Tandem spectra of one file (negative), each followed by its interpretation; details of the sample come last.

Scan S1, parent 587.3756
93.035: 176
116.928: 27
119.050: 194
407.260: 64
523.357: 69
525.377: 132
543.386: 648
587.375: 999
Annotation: Precursor loses CO2 to 543.386. Low-mass fragments fit 93.035 C6H5O-. No formula scored well. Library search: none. CE 27.5.

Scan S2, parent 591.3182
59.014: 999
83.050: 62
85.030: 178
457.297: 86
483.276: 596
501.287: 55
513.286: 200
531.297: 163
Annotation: Best ion formula, uncertain: C32H47O10-. Confidence 0.87. CE 27.5.
Peaks: 531.297 C30H43O8-; 513.286 C30H41O7-; 501.287 C29H41O7-; 483.276 C29H39O6-; 457.297 C28H41O5-; 85.030 C4H5O2-; 83.050 C5H7O-; 59.014 C2H3O2-

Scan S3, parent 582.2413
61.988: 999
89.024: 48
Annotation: Candidate ion formulas, none certain: C24H40NO15-, score 0.57. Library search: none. CE 27.5.

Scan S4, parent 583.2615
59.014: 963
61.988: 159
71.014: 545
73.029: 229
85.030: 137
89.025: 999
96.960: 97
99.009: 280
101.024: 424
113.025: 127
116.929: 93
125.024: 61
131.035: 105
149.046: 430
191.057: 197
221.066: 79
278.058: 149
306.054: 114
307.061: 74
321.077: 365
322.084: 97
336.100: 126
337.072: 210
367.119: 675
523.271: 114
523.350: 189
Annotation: Low-mass fragments fit 149.046 C5H9O5-, 131.035 C5H7O4-, 125.024 C6H5O3-, 113.025 C5H5O3-, 101.024 C4H5O3-, 99.009 C4H3O3-, 89.025 C3H5O3-, 85.030 C4H5O2-, 73.029 C3H5O2-, 71.014 C3H3O2-, 59.014 C2H3O2-. No formula scored well. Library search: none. CE 27.5.

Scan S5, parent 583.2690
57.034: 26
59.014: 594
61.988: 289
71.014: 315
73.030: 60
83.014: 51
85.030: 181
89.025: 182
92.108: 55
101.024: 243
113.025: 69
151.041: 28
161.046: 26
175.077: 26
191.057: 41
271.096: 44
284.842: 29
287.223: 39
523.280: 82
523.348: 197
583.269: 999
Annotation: Candidate ion formulas, none certain: C28H43N2O9S-, score 0.51. If C28H43N2O9S-: main product ions: 287.223 C16H31O4-, 191.057 C7H11O6-, 175.077 C11H11O2-, 161.046 C6H9O5-, 151.041 C8H7O3-, 113.025 C5H5O3-, 101.024 C4H5O3-, 89.025 C3H5O3-, 85.030 C4H5O2-, 83.014 C4H3O2-, 73.030 C3H5O2-, 71.014 C3H3O2-, 59.014 C2H3O2-, 57.034 C3H5O-. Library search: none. CE 27.5.

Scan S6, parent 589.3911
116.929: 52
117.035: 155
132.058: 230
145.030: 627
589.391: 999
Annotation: Candidate ion formulas, none certain: C38H53O5-, score 0.25. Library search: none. CE 27.5.

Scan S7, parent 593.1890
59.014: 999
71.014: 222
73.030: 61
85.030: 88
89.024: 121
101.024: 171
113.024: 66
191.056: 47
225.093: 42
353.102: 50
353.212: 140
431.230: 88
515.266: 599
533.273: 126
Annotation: Low-mass fragments fit 113.024 C5H5O3-, 101.024 C4H5O3-, 89.024 C3H5O3-, 85.030 C4H5O2-, 73.030 C3H5O2-, 71.014 C3H3O2-, 59.014 C2H3O2-. No formula scored well. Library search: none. CE 27.5.

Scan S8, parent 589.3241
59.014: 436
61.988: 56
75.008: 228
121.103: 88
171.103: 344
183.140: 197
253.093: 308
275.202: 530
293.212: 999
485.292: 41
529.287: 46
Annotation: A weak lead: MGMG 19:3;O, C28H48O10, [M+HCOO]-. Confidence 0.52. CE 27.5.
Peaks: 293.212 C18H29O3-; 275.202 C18H27O2-; 253.093 C9H17O8-; 183.140 C11H19O2-; 171.103 C9H15O3-; 121.103 C9H13-; 75.008 C2H3O3-; 59.014 C2H3O2-

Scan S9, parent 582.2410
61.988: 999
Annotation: Candidate ion formulas, none certain: C24H40NO15-, score 0.74. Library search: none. CE 27.5.

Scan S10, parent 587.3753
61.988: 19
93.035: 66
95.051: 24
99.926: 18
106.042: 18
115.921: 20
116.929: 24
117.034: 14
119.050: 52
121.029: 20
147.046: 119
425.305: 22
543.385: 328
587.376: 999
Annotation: Precursor loses CO2 to 543.385. Low-mass fragments fit 95.051 C6H7O-, 93.035 C6H5O-. No formula scored well. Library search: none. CE 27.5.

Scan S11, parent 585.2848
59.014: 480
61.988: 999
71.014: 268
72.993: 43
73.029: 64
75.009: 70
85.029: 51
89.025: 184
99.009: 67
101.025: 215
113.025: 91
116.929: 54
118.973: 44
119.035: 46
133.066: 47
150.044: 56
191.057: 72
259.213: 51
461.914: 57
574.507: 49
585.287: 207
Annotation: Best ion formula, uncertain: C31H42ClN4O5-. Confidence 0.51. CE 27.5.
Peaks: 585.287 precursor; 191.057 C8H7N4O2-; 150.044 C4H9ClN3O-; 133.066 C9H9O-; 119.035 C4H7O4-; 113.025 C5H5O3-; 101.025 C4H5O3-; 99.009 C4H3O3-; 89.025 C3H5O3-; 85.029 C4H5O2-; 75.009 C2H3O3-; 73.029 C3H5O2-; 72.993 C2HO3-; 71.014 C3H3O2-; 59.014 C2H3O2-

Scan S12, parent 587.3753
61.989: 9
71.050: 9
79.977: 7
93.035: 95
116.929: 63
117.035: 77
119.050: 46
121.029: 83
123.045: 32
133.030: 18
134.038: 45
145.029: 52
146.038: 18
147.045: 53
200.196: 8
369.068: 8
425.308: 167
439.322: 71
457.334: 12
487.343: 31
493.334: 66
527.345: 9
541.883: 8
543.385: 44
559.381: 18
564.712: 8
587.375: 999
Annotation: Precursor loses CO to 559.381. Low-mass fragments fit 123.045 C7H7O2-, 93.035 C6H5O-, 71.050 C4H7O-. Candidate ion formulas, none certain: C38H51O5-, score 0.29. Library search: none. CE 27.5.

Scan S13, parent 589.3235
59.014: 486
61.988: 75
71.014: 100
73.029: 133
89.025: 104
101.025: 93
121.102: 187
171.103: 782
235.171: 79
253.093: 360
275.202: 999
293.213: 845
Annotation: A weak lead: MGMG 19:3;O, C28H48O10, [M+HCOO]-. Confidence 0.52. CE 27.5.
Peaks: 293.213 C18H29O3-; 275.202 C18H27O2-; 253.093 C9H17O8-; 235.171 C15H23O2-; 171.103 C9H15O3-; 121.102 C9H13-; 101.025 C4H5O3-; 89.025 C3H5O3-; 73.029 C3H5O2-; 71.014 C3H3O2-; 59.014 C2H3O2-

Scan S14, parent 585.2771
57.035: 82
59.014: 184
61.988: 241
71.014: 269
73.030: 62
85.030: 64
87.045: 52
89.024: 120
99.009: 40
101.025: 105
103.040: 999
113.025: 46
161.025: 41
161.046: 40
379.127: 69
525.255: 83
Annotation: Candidate ion formulas, none certain: C26H41N4O11-, score 0.69. If C26H41N4O11-: fragments: 525.255 C24H37N4O9-, 379.127 C16H19N4O7-, 161.046 C6H9O5-, 161.025 C9H5O3-, 113.025 C5H5O3-, 103.040 C4H7O3-, 101.025 C4H5O3-, 99.009 C4H3O3-, 89.024 C3H5O3-, 87.045 C4H7O2-, 85.030 C4H5O2-, 73.030 C3H5O2-, 71.014 C3H3O2-, 59.014 C2H3O2-, 57.035 C3H5O-. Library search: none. CE 27.5.

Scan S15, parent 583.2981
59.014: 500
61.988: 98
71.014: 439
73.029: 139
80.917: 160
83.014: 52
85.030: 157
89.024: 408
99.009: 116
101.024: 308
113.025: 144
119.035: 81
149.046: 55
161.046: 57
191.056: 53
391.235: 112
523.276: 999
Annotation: Best ion formula, uncertain: C26H47O14-. Confidence 0.63. CE 27.5.
Peaks: 523.276 C24H43O12-; 391.235 C19H35O8-; 191.056 C7H11O6-; 161.046 C6H9O5-; 149.046 C5H9O5-; 119.035 C4H7O4-; 113.025 C5H5O3-; 101.024 C4H5O3-; 99.009 C4H3O3-; 89.024 C3H5O3-; 85.030 C4H5O2-; 83.014 C4H3O2-; 73.029 C3H5O2-; 71.014 C3H3O2-; 59.014 C2H3O2-

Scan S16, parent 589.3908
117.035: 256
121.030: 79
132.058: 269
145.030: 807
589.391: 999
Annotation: Candidate ion formulas, none certain: C38H53O5-, score 0.31. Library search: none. CE 27.5.

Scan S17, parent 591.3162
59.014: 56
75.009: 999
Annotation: Best ion formula, uncertain: C32H47O10-. Confidence 0.62. CE 27.5.
Peaks: 75.009 C2H3O3-; 59.014 C2H3O2-

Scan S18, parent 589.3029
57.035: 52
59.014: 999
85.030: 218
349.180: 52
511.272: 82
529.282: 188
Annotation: Precursor loses C2H4O2 to 529.282. Low-mass fragments fit 85.030 C4H5O2-, 59.014 C2H3O2-, 57.035 C3H5O-. Candidate ion formulas, none certain: C32H45O10-, score 0.41; C33H41N4O6-, score 0.09. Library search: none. CE 27.5.

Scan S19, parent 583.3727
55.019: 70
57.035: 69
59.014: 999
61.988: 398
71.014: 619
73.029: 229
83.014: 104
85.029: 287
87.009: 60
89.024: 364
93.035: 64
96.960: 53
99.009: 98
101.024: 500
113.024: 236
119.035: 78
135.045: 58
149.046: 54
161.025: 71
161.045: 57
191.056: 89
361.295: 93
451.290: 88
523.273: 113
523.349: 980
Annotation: Low-mass fragments fit 149.046 C5H9O5-, 119.035 C4H7O4-, 113.024 C5H5O3-, 101.024 C4H5O3-, 99.009 C4H3O3-, 93.035 C6H5O-, 89.024 C3H5O3-, 87.009 C3H3O3-, 85.029 C4H5O2-, 83.014 C4H3O2-, 73.029 C3H5O2-, 71.014 C3H3O2-, 59.014 C2H3O2-, 57.035 C3H5O-, 55.019 C3H3O-. No formula scored well. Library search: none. CE 27.5.

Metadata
Species named by the depositors: Crataegus pinnatifida
Instrument: Q Exactive
Dataset: Reference metabolome of Crataegus pinnatifida, several tissues, redundant spectra removed
